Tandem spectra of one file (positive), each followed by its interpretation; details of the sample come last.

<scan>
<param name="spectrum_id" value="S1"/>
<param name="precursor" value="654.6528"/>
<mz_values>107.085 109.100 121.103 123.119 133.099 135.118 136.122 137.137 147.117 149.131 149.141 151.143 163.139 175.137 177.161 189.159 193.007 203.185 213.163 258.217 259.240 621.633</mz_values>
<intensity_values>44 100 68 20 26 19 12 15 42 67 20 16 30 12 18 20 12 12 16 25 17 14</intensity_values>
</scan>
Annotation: By mass alone: 149.141 C5H17N4O+, 147.117 C11H15+, 135.118 C10H15+, 121.103 C9H13+. No formula scored well. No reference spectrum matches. Retention time: 422 s. Energy setting: 20.

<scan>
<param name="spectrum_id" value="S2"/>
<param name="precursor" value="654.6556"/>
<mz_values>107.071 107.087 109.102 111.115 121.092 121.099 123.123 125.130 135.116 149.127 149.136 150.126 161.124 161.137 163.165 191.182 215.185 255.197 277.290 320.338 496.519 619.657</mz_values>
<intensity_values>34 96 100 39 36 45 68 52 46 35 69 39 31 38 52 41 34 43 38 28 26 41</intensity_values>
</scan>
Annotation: By mass alone: 149.127 C6H17N2O2+, 111.115 C8H15+, 109.102 C8H13+, 107.087 C8H11+. No formula scored well. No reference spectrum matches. Retention time: 425 s. Energy setting: 20.

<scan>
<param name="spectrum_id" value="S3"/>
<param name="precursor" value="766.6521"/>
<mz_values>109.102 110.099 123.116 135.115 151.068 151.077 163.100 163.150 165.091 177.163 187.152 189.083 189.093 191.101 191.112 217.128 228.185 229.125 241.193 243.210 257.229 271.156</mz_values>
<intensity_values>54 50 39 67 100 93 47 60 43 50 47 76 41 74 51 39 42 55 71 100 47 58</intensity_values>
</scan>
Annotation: By mass alone: 163.150 C12H19+, 109.102 C8H13+. No formula scored well. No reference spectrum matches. Retention time: 424 s. Energy setting: 20.

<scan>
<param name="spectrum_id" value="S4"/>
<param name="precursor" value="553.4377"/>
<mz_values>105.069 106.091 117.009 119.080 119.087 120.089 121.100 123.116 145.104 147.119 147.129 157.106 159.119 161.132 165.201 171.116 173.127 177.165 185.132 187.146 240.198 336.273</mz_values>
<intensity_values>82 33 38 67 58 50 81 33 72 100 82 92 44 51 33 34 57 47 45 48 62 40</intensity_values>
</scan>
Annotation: Best ion formula, uncertain: C40H57O+. This scan alone may not settle the call. Much of the strong signal is not assigned to this ion. Retention time: 397 s. Energy setting: 20.

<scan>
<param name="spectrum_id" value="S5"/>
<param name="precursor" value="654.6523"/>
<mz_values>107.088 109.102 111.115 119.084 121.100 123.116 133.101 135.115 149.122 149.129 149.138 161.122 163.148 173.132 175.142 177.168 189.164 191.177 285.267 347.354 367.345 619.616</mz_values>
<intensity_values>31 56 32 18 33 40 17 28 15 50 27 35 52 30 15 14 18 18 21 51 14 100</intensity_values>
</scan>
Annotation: Mass differences fit H2O + NH3 to 619.616. Formula candidates: C45H84NO+ (51% of fragment height). If right, neutral C45H80O, [M+NH4]+. Assuming C45H84NO+: peaks explained: 619.616 C45H79+, 189.164 C14H21+, 173.132 C13H17+, 163.148 C12H19+, 133.101 C10H13+, 123.116 C9H15+, 121.100 C9H13+, 109.102 C8H13+. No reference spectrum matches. Retention time: 424 s. Energy setting: 20.

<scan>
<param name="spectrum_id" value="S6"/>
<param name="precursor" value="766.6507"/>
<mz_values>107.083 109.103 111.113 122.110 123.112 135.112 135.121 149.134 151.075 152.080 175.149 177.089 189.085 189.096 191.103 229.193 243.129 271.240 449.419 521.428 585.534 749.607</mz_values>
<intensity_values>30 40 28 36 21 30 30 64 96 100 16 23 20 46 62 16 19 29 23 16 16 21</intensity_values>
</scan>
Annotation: By mass alone: 149.134 C11H17+, 109.103 C8H13+. No formula scored well. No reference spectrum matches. Retention time: 426 s. Energy setting: 20.

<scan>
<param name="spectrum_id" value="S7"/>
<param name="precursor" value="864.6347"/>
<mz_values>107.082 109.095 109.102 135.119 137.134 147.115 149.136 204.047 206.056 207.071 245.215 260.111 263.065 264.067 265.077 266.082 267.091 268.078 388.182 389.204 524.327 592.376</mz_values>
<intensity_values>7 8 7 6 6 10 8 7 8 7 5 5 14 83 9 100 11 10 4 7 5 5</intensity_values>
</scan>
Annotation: By mass alone: 137.134 C10H17+, 109.102 C8H13+. No formula scored well. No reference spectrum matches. Retention time: 419 s. Energy setting: 20.

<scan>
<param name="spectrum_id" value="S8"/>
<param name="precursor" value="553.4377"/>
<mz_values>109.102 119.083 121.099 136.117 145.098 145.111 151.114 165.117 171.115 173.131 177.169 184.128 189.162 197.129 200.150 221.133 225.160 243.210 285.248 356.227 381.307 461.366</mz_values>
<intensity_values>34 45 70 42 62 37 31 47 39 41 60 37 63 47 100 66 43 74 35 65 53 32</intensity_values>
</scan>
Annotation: Best ion formula, uncertain: C40H57O+. This scan alone may not settle the call. Much of the strong signal is not assigned to this ion. Retention time: 397 s. Energy setting: 20.

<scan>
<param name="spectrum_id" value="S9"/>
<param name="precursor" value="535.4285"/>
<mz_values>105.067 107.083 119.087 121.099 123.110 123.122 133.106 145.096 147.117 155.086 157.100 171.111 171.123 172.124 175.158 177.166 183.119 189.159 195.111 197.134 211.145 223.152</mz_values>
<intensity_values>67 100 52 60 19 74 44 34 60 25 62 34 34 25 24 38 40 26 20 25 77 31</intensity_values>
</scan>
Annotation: By mass alone: 155.086 C12H11+, 145.096 C6H13N2O2+. No formula scored well. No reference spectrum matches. Retention time: 425 s. Energy setting: 20.

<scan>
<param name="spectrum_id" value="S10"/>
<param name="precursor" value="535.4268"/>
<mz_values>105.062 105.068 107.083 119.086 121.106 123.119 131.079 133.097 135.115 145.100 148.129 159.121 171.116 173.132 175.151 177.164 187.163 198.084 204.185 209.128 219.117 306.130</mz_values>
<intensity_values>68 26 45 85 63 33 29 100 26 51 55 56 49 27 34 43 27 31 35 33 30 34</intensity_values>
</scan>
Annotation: Best ion formula, uncertain: C40H55+. This scan alone may not settle the call. Much of the strong signal is not assigned to this ion. Retention time: 426 s. Energy setting: 20.

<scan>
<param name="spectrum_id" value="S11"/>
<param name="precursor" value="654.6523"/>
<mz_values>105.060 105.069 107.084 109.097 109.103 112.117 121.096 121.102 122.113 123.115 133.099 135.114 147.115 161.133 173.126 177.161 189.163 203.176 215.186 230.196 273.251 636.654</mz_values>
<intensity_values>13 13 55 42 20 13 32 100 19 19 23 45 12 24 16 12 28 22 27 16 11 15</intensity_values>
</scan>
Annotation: By mass alone: 109.103 C8H13+. No formula scored well. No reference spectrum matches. Retention time: 423 s. Energy setting: 20.

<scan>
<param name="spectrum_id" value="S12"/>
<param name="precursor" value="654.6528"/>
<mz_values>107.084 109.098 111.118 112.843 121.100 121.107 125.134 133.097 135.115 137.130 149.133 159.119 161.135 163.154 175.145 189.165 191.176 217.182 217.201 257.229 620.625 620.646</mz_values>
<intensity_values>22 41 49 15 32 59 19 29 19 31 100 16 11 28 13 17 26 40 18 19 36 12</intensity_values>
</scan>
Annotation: By mass alone: 163.154 C6H19N4O+, 149.133 C11H17+, 125.134 C9H17+, 111.118 C8H15+. No formula scored well. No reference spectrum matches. Retention time: 422 s. Energy setting: 20.

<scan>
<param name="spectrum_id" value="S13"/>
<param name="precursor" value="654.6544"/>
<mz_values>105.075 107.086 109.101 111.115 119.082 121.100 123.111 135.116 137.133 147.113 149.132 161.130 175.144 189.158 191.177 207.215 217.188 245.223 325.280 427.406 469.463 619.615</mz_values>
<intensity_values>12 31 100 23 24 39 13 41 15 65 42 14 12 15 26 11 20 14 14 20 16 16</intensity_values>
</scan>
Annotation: Mass differences fit H2O + NH3 to 619.615. By mass alone: 111.115 C8H15+. No formula scored well. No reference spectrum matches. Retention time: 422 s. Energy setting: 20.

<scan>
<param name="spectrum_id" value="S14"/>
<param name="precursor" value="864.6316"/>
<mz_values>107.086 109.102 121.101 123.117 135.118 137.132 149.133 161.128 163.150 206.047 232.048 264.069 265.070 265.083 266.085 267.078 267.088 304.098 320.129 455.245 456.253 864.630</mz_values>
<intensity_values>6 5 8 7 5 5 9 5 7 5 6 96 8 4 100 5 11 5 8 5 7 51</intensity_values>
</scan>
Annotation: By mass alone: 149.133 C11H17+, 123.117 C9H15+. No formula scored well. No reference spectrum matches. Retention time: 414 s. Energy setting: 20.

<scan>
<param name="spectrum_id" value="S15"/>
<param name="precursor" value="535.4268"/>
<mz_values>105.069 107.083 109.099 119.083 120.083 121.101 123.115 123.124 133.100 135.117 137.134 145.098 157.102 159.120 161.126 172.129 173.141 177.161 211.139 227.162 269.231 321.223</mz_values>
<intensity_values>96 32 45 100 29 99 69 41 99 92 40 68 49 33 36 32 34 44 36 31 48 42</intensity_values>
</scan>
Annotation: Best ion formula, uncertain: C40H55+. This scan alone may not settle the call. Much of the strong signal is not assigned to this ion. Retention time: 426 s. Energy setting: 20.

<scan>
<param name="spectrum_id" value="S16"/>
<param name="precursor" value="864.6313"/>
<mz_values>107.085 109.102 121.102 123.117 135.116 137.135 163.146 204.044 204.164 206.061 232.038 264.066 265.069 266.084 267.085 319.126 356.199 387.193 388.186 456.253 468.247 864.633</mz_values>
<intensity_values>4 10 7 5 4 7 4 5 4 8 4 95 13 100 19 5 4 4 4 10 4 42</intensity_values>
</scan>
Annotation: By mass alone: 121.102 C9H13+, 109.102 C8H13+. No formula scored well. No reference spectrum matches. Retention time: 414 s. Energy setting: 20.

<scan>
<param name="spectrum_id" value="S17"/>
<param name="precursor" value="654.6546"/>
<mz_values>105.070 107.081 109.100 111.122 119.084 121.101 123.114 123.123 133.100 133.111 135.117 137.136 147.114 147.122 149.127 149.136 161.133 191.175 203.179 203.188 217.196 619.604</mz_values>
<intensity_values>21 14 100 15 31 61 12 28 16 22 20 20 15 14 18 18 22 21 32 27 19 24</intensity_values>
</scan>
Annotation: Formula candidates: C45H84NO+ (56% of fragment height). If right, neutral C45H80O, [M+NH4]+. Assuming C45H84NO+: peaks explained: 217.196 C16H25+, 203.179 C15H23+, 161.133 C12H17+, 135.117 C10H15+, 133.100 C10H13+, 121.101 C9H13+, 119.084 C9H11+, 109.100 C8H13+, 105.070 C8H9+. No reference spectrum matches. Retention time: 423 s. Energy setting: 20.

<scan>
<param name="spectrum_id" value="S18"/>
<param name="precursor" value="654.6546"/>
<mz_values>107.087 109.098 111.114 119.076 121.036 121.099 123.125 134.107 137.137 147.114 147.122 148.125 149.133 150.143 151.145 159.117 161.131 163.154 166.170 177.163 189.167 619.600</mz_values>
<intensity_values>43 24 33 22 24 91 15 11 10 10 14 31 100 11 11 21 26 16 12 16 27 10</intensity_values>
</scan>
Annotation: By mass alone: 163.154 C6H19N4O+, 149.133 C11H17+, 107.087 C8H11+. No formula scored well. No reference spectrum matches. Retention time: 423 s. Energy setting: 20.

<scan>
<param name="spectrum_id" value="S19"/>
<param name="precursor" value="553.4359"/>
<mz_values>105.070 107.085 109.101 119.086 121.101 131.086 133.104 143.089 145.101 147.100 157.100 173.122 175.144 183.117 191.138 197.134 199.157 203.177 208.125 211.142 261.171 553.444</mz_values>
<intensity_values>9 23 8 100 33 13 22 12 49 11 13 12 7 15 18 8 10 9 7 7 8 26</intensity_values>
<ann>"C8H9+" "C8H11+" "C8H13+" "C9H11+" "C9H13+" "C10H11+" "" "" "C11H13+" "" "C12H13+" "" "" "C14H15+" "" "C15H17+" "" "C15H23+" "" "" "" "C40H57O+ precursor"</ann>
</scan>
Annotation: Best ion formula, uncertain: C40H57O+. This scan alone may not settle the call. Retention time: 396 s. Energy setting: 20.
Ranked candidates for C40H56O [M+H]+: Rubixanthin, CC(C)=CCCC(C)=CC=CC(C)=CC=CC(C)=CC=CC=C(C)C=CC=C(C)C=CC1=C(C)CC(O)CC1(C)C: 0.11; beta-Cryptoxanthin, CC(C=CC=C(C)C=CC1=C(C)CCCC1(C)C)=CC=CC=C(C)C=CC=C(C)C=CC1=C(C)CC(O)CC1(C)C: 0.09; Zeinoxanthin, CC(C=CC=C(C)C=CC1=C(C)CC(O)CC1(C)C)=CC=CC=C(C)C=CC=C(C)C=CC1C(C)=CCCC1(C)C: 0.06; beta-carotene 15,15' epoxide, CC(C=CC1=C(C)CCCC1(C)C)=CC=CC(C)=CC1OC1C=C(C)C=CC=C(C)C=CC1=C(C)CCCC1(C)C: 0.03; not listed: 0.71

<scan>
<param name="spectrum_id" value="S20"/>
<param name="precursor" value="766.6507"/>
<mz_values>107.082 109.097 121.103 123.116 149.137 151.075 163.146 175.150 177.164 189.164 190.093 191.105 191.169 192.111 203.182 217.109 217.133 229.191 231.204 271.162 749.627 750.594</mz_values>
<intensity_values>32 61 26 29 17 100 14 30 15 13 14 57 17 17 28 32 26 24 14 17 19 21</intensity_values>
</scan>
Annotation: Mass differences fit NH3 to 749.627. No formula scored well. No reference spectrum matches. Retention time: 426 s. Energy setting: 20.

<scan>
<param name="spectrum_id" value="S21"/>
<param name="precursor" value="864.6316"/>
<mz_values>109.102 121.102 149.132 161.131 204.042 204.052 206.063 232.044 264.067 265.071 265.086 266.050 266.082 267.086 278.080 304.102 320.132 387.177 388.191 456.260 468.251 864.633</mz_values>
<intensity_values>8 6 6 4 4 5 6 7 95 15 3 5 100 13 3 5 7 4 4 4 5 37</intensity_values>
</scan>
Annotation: By mass alone: 121.102 C9H13+, 109.102 C8H13+. No formula scored well. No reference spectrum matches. Retention time: 415 s. Energy setting: 20.

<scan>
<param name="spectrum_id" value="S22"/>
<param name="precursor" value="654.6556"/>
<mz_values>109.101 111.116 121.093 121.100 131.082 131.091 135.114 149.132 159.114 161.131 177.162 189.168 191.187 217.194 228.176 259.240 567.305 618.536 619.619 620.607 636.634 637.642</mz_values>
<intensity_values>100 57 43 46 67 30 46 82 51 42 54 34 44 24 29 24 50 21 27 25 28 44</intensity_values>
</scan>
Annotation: Mass differences fit H2O + NH3 to 619.619. By mass alone: 111.116 C8H15+. No formula scored well. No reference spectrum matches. Retention time: 424 s. Energy setting: 20.

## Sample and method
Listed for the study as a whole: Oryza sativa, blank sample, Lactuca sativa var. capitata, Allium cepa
Mass spectrometer: Waters Xevo G2 Q-Tof
This injection: cultivar: Syakitto; growth med: soil (promix and vermiculite); tissue: leaf, stem; organism: Cucumis sativus
Project: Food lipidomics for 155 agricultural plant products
